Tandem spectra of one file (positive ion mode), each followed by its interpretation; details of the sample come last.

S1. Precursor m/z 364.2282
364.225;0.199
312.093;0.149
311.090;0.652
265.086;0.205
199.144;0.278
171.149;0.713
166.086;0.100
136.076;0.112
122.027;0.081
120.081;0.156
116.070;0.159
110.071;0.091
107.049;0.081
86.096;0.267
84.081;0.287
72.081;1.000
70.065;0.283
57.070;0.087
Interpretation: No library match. No confident formula. Small ions: 136.076 C8H10NO+, 120.081 C8H10N+, 116.070 C5H10NO2+, 110.071 C5H8N3+, 86.096 C5H12N+, 84.081 C5H10N+, 72.081 C4H10N+, 70.065 C4H8N+, 57.070 C4H9+. Commonly read as 120.081 (phenylalanine immonium), 86.096 (leucine or isoleucine immonium), 84.081 (lysine or pipecolate immonium), though other structures fit. Retention time: 144 s.

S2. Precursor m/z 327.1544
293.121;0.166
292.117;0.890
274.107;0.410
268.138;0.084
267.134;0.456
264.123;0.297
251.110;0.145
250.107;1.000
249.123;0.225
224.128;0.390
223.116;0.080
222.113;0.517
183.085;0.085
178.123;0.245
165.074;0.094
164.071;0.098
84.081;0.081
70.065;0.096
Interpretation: Best ion formula, uncertain: C15H23N2O6+. Estimated probability 0.52. Retention time: 144 s.
Peaks:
  292.117: C15H18NO5+ loss of H2O + NH3
  274.107: C15H16NO4+ loss of 2 H2O + NH3
  267.134: C13H19N2O4+ loss of C2H4O2
  264.123: C14H18NO4+ loss of CH5NO2
  250.107: C13H16NO4+ loss of C2H7NO2
  249.123: C13H17N2O3+ loss of C2H6O3
  224.128: C12H18NO3+ loss of C3H5NO3
  222.113: C12H16NO3+ loss of C3H7NO3
  178.123: C11H16NO+ loss of C4H7NO5
  164.071: C9H10NO2+ loss of C6H13NO4
  84.081: C5H10N+
  70.065: C4H8N+

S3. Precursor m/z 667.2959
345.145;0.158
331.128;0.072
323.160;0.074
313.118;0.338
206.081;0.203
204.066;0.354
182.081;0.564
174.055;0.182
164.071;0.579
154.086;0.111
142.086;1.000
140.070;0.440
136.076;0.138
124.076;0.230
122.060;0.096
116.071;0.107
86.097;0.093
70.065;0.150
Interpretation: Best ion formula, uncertain: C34H43N4O10+. Estimated probability 0.59. Retention time: 144 s.
Peaks:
  345.145: C18H21N2O5+
  331.128: C17H19N2O5+
  323.160: C16H23N2O5+
  313.118: C17H17N2O4+
  206.081: C11H12NO3+
  204.066: C11H10NO3+
  182.081: C9H12NO3+
  174.055: C10H8NO2+
  164.071: C9H10NO2+
  154.086: C8H12NO2+
  142.086: C7H12NO2+
  140.070: C7H10NO2+
  136.076: C8H10NO+
  124.076: C7H10NO+
  122.060: C7H8NO+
  116.071: C5H10NO2+
  86.097: C5H12N+
  70.065: C4H8N+

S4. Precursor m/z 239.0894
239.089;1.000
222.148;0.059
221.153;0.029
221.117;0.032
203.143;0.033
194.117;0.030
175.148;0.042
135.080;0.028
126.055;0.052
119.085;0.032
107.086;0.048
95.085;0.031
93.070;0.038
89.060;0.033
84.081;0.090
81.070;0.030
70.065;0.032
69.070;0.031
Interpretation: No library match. No confident formula. Small ions: 119.085 C9H11+, 107.086 C8H11+, 95.085 C7H11+, 93.070 C7H9+, 89.060 C4H9O2+, 84.081 C5H10N+, 81.070 C6H9+, 70.065 C4H8N+, 69.070 C5H9+. Commonly read as 89.060 (polyethylene glycol unit), 84.081 (lysine or pipecolate immonium), 70.065 (proline immonium), though other structures fit. Retention time: 144 s.

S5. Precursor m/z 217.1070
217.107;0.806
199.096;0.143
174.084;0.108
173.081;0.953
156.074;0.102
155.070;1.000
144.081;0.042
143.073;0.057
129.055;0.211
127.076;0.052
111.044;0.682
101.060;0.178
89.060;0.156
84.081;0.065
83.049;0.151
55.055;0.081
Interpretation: [M+H]+ of C10H16O5; best candidate, uncertain: Lactone G (AA-DEG), O=C1CCCCC(=O)OCCOCCO1. Estimated probability 0.62. Retention time: 144 s.
Peaks:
  217.107: precursor
  199.096: C10H15O4+ loss of H2O
  173.081: C8H13O4+ loss of C2H4O
  155.070: C8H11O3+ loss of C2H6O2
  129.055: C6H9O3+ loss of C4H8O2
  127.076: C7H11O2+ loss of C3H6O3
  111.044: C6H7O2+ loss of C4H10O3
  101.060: C5H9O2+ loss of C5H8O3
  89.060: C4H9O2+ loss of C6H8O3
  83.049: C5H7O+ loss of C5H10O4
  55.055: C4H7+ loss of C6H10O5
Structure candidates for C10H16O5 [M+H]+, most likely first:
  Lactone G (AA-DEG), O=C1CCCCC(=O)OCCOCCO1: 62%
  something else: 38%

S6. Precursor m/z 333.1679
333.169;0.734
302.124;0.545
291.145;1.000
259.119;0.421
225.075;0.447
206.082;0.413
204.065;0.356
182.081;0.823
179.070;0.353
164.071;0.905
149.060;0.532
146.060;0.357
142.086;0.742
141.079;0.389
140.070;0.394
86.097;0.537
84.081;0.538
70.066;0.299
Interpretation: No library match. No confident formula. Small ions: 142.086 C7H12NO2+, 86.097 C5H12N+, 84.081 C5H10N+, 70.066 C4H8N+. Commonly read as 86.097 (leucine or isoleucine immonium), 84.081 (lysine or pipecolate immonium), 70.066 (proline immonium), though other structures fit. Retention time: 145 s.

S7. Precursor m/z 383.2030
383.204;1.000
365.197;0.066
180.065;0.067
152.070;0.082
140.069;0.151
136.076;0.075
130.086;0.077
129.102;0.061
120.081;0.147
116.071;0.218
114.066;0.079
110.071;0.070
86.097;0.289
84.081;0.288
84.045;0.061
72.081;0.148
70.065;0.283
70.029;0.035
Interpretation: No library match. No confident formula. Small ions: 120.081 C8H10N+, 116.071 C5H10NO2+, 86.097 C5H12N+, 84.081 C5H10N+, 84.045 C4H6NO+, 72.081 C4H10N+, 70.065 C4H8N+, 70.029 C3H4NO+. Commonly read as 120.081 (phenylalanine immonium), 86.097 (leucine or isoleucine immonium), 84.081 (lysine or pipecolate immonium), though other structures fit. Retention time: 145 s.

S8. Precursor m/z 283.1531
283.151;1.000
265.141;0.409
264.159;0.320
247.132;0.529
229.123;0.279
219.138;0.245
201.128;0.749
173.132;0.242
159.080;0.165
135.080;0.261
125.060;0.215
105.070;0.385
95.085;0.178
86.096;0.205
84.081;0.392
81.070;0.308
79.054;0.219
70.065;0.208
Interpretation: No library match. No confident formula. Neutral losses: 2 H2O to 247.132, 3 H2O to 229.123, CH2O2 + H2O to 219.138. Small ions: 173.132 C13H17+, 105.070 C8H9+, 95.085 C7H11+, 86.096 C5H12N+, 84.081 C5H10N+, 81.070 C6H9+, 79.054 C6H7+, 70.065 C4H8N+. Commonly read as 86.096 (leucine or isoleucine immonium), 84.081 (lysine or pipecolate immonium), 70.065 (proline immonium), though other structures fit. Retention time: 145 s.

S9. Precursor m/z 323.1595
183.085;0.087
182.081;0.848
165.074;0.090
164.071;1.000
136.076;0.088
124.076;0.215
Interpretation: Best ion formula, uncertain: C16H23N2O5+. Estimated probability 0.51. Retention time: 145 s.
Peaks:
  182.081: C9H12NO3+ loss of C7H11NO2
  164.071: C9H10NO2+ loss of C7H13NO3
  136.076: C8H10NO+ loss of C8H13NO4
  124.076: C7H10NO+ loss of C9H13NO4

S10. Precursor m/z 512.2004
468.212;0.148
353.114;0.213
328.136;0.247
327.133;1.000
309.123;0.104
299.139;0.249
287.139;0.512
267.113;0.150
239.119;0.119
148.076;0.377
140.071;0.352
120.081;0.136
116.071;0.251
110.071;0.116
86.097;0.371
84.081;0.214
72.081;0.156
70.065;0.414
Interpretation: Best ion formula, uncertain: C26H30N3O8+. Estimated probability 0.75. Retention time: 146 s.
Peaks:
  468.212: C25H30N3O6+ loss of CO2
  353.114: C19H17N2O5+ loss of C7H13NO3
  327.133: C18H19N2O4+ loss of C8H11NO4
  309.123: C18H17N2O3+
  299.139: C17H19N2O3+
  287.139: C16H19N2O3+
  267.113: C16H15N2O2+
  239.119: C15H15N2O+
  148.076: C9H10NO+
  140.071: C7H10NO2+
  120.081: C8H10N+
  116.071: C5H10NO2+
  110.071: C5H8N3+
  86.097: C5H12N+
  84.081: C5H10N+
  72.081: C4H10N+
  70.065: C4H8N+

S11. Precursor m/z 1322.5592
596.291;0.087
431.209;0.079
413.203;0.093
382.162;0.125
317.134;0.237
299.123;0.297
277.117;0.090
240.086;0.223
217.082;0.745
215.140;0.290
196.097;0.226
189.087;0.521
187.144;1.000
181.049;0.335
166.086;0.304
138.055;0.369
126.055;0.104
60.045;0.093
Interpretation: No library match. No confident formula. Small ions: 60.045 C2H6NO+. Retention time: 146 s.

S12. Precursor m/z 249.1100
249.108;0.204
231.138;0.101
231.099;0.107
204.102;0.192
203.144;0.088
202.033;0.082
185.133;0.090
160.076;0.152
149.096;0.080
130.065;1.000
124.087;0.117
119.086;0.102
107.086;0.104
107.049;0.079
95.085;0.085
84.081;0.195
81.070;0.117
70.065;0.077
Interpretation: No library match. No confident formula. Neutral losses: H2O to 231.099. Small ions: 130.065 C9H8N+, 119.086 C9H11+, 107.086 C8H11+, 95.085 C7H11+, 84.081 C5H10N+, 81.070 C6H9+, 70.065 C4H8N+. Commonly read as 130.065 (indole methylene), 84.081 (lysine or pipecolate immonium), though other structures fit. Retention time: 146 s.

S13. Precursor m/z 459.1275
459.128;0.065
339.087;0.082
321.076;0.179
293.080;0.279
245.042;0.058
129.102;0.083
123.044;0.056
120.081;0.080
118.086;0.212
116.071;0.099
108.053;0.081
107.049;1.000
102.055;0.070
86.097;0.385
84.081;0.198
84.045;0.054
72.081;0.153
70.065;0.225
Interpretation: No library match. No confident formula. Small ions: 120.081 C8H10N+, 118.086 C5H12NO2+, 116.071 C5H10NO2+, 102.055 C4H8NO2+, 86.097 C5H12N+, 84.081 C5H10N+, 84.045 C4H6NO+, 72.081 C4H10N+, 70.065 C4H8N+. Commonly read as 86.097 (leucine or isoleucine immonium), 84.081 (lysine or pipecolate immonium), 70.065 (proline immonium), though other structures fit. Retention time: 147 s.

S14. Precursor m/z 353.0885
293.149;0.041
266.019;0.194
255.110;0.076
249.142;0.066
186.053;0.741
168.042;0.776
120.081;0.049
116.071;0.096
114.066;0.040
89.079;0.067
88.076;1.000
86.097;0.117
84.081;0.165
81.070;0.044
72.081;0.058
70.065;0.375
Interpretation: Likely metal adduct ion. Estimated probability 0.54. Retention time: 147 s.

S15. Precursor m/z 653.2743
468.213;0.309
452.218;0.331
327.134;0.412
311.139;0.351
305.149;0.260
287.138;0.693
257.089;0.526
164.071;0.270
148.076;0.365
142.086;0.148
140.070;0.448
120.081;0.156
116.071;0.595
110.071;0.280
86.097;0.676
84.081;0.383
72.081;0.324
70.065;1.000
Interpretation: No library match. No confident formula. Small ions: 142.086 C7H12NO2+, 120.081 C8H10N+, 116.071 C5H10NO2+, 110.071 C5H8N3+, 86.097 C5H12N+, 84.081 C5H10N+, 72.081 C4H10N+, 70.065 C4H8N+. Commonly read as 120.081 (phenylalanine immonium), 110.071 (histidine immonium), 86.097 (leucine or isoleucine immonium), though other structures fit. Retention time: 148 s.

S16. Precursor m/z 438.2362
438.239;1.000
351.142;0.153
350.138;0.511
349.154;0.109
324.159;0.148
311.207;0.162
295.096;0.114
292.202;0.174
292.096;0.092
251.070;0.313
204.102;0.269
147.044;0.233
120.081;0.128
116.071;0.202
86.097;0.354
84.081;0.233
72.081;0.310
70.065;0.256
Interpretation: Ion C25H32N3O4+, likely [M+H]+ of C25H31N3O4; structure open. A better scan would help confirm this. Estimated probability 0.82. Retention time: 148 s.
Peaks:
  438.239: precursor
  350.138: C21H20NO4+ loss of C4H12N2
  349.154: C21H21N2O3+ loss of C4H11NO
  324.159: C20H22NO3+ loss of C5H10N2O
  295.096: C18H15O4+ loss of C7H17N3
  292.202: C16H26N3O2+ loss of C9H6O2
  292.096: C18H14NO3+ loss of C7H18N2O
  251.070: C16H11O3+ loss of C9H21N3O
  204.102: C12H14NO2+
  147.044: C9H7O2+
  120.081: C8H10N+
  116.071: C5H10NO2+
  86.097: C5H12N+
  84.081: C5H10N+
  72.081: C4H10N+
  70.065: C4H8N+
Structure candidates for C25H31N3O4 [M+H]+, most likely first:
  Lunarine, O=C1CCC23C=CC(=O)NCCCCNCCCNC(=O)C=Cc4ccc(c2c4)OC3C1: 15%
  Dicoumaroyl Spermidine, O=C(C=Cc1ccc(O)cc1)NCCCCNCCCNC(=O)C=Cc1ccc(O)cc1: 12%
  O=C1CCC23C=CC(=O)NCCCNCCCCNC(=O)C=Cc4ccc(c2c4)OC3C1: 3%
  something else: 70%

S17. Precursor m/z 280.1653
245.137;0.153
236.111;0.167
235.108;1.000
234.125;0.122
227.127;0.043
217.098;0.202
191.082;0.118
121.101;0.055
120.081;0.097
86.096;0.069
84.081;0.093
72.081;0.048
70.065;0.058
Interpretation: Best ion formula, uncertain: C14H22N3O3+. Estimated probability 0.66. Retention time: 149 s.
Peaks:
  235.108: C12H15N2O3+ loss of C2H7N
  217.098: C12H13N2O2+ loss of C2H9NO
  191.082: C10H11N2O2+ loss of C4H11NO
  120.081: C8H10N+ loss of C6H12N2O3
  86.096: C5H12N+ loss of C9H10N2O3
  84.081: C5H10N+ loss of C9H12N2O3
  72.081: C4H10N+
  70.065: C4H8N+

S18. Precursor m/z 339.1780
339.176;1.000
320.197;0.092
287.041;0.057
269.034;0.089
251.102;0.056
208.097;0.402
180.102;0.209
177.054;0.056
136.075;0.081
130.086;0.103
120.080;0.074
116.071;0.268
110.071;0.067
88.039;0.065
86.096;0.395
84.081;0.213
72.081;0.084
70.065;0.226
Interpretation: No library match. Candidate ion formulas, none certain: C14H23N6O4+, score 0.49. Small ions: 120.080 C8H10N+, 116.071 C5H10NO2+, 110.071 C5H8N3+, 88.039 C3H6NO2+, 86.096 C5H12N+, 84.081 C5H10N+, 72.081 C4H10N+, 70.065 C4H8N+. Commonly read as 120.080 (phenylalanine immonium), 110.071 (histidine immonium), 86.096 (leucine or isoleucine immonium), though other structures fit. Retention time: 149 s.

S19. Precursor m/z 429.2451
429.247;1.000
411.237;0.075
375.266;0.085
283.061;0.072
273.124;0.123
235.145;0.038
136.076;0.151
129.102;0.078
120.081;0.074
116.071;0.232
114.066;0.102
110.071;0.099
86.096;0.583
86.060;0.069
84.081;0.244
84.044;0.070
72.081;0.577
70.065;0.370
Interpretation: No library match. No confident formula. Small ions: 136.076 C8H10NO+, 120.081 C8H10N+, 116.071 C5H10NO2+, 86.096 C5H12N+, 86.060 C4H8NO+, 84.081 C5H10N+, 84.044 C4H6NO+, 72.081 C4H10N+, 70.065 C4H8N+. Commonly read as 136.076 (tyrosine immonium), 86.096 (leucine or isoleucine immonium), 84.081 (lysine or pipecolate immonium), though other structures fit. Retention time: 150 s.

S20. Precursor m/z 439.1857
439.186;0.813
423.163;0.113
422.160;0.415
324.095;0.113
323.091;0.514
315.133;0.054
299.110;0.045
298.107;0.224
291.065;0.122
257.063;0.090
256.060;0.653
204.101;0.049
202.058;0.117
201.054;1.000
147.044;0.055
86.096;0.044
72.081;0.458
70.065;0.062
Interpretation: Ion C24H27N2O6+, likely [M+H]+ of C24H26N2O6; structure open. Estimated probability 0.87. Retention time: 150 s.
Peaks:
  439.186: precursor
  422.160: C24H24NO6+ loss of NH3
  323.091: C19H15O5+ loss of C5H12N2O
  315.133: C17H19N2O4+ loss of C7H8O2
  298.107: C17H16NO4+ loss of C7H11NO2
  291.065: C18H11O4+ loss of C6H16N2O2
  256.060: C14H10NO4+ loss of C10H17NO2
  204.101: C12H14NO2+
  201.054: C12H9O3+
  147.044: C9H7O2+
  86.096: C5H12N+
  72.081: C4H10N+
  70.065: C4H8N+

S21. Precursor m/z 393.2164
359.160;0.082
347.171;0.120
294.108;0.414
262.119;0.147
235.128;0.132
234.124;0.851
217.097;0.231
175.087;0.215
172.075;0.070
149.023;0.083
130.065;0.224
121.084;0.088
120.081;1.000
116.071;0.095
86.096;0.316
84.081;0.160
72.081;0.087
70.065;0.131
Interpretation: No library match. No confident formula. Small ions: 130.065 C9H8N+, 120.081 C8H10N+, 116.071 C5H10NO2+, 86.096 C5H12N+, 84.081 C5H10N+, 72.081 C4H10N+, 70.065 C4H8N+. Commonly read as 130.065 (indole methylene), 120.081 (phenylalanine immonium), 86.096 (leucine or isoleucine immonium), though other structures fit. Retention time: 151 s.

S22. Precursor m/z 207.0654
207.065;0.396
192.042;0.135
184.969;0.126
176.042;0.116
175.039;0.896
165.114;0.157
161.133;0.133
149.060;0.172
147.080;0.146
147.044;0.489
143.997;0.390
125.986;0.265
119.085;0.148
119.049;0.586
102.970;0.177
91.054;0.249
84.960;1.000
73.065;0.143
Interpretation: Likely Sinapic acid, COc1cc(C=CC(=O)O)cc(OC)c1O (C11H12O5, [M+H-H2O]+). Likely class: Cinnamic acids and derivatives. Estimated probability 0.81. Retention time: 151 s.
Peaks:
  207.065: precursor
  192.042: C10H8O4+•
  175.039: C10H7O3+ loss of CH4O
  149.060: C9H9O2+ loss of C2H2O2
  147.044: C9H7O2+ coumaroyl acylium
  119.085: C9H11+ loss of C2O4
  119.049: C8H7O+ loss of C3H4O3
  91.054: C7H7+ benzyl/tropylium
Structure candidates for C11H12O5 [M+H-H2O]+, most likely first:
  Sinapic acid, COc1cc(C=CC(=O)O)cc(OC)c1O: 81%
  something else: 19%

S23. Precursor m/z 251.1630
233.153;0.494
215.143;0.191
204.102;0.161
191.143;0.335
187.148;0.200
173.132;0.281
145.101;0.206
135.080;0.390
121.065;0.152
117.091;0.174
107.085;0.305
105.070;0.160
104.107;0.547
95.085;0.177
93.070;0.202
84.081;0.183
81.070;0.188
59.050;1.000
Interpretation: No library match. No confident formula. Neutral losses: H2O to 233.153, 2 H2O to 215.143, C2H4O2 to 191.143, CH2O2 + H2O to 187.148. Small ions: 173.132 C13H17+, 145.101 C11H13+, 121.065 C8H9O+, 107.085 C8H11+, 105.070 C8H9+, 104.107 C5H14NO+, 95.085 C7H11+, 93.070 C7H9+, 84.081 C5H10N+, 81.070 C6H9+, 59.050 C3H7O+. Commonly read as 104.107 (choline), 84.081 (lysine or pipecolate immonium), though other structures fit. Retention time: 151 s.

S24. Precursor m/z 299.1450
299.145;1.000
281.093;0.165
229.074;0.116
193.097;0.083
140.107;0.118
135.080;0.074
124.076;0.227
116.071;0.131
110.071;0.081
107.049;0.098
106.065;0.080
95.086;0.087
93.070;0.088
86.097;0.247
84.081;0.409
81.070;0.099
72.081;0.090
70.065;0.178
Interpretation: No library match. No confident formula. Small ions: 116.071 C5H10NO2+, 110.071 C5H8N3+, 107.049 C7H7O+, 95.086 C7H11+, 93.070 C7H9+, 86.097 C5H12N+, 84.081 C5H10N+, 81.070 C6H9+, 72.081 C4H10N+, 70.065 C4H8N+. Commonly read as 110.071 (histidine immonium), 86.097 (leucine or isoleucine immonium), 84.081 (lysine or pipecolate immonium), though other structures fit. Retention time: 151 s.

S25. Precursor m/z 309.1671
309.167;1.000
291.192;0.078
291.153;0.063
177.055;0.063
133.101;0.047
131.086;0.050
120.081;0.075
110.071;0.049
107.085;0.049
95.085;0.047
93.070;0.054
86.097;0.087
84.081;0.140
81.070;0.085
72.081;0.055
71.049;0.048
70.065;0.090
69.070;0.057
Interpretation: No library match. Candidate ion formulas, none certain: C12H25N2O7+, score 0.50; C13H21N6O3+, score 0.09. The first would be C12H24N2O7 as [M+H]+. Assuming C12H25N2O7+: assigned ions: 291.153 C12H23N2O6+, 177.055 C10H9O3+, 131.086 C10H11+, 120.081 C8H10N+, 107.085 C8H11+, 95.085 C7H11+, 93.070 C7H9+, 86.097 C5H12N+, 84.081 C5H10N+, 81.070 C6H9+, 72.081 C4H10N+, 71.049 C4H7O+, 70.065 C4H8N+, 69.070 C5H9+. Retention time: 152 s.

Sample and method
Species: Mus musculus
MS platform: Q Exactive
Study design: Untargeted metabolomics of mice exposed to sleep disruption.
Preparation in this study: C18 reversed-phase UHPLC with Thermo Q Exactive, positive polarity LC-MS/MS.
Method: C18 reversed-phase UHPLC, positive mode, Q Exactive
Strain: C57BL/6N
Treatment: sleep disruption (group not specified)
Dataset: ONR MouseStudy
Keywords: Sleep disruption
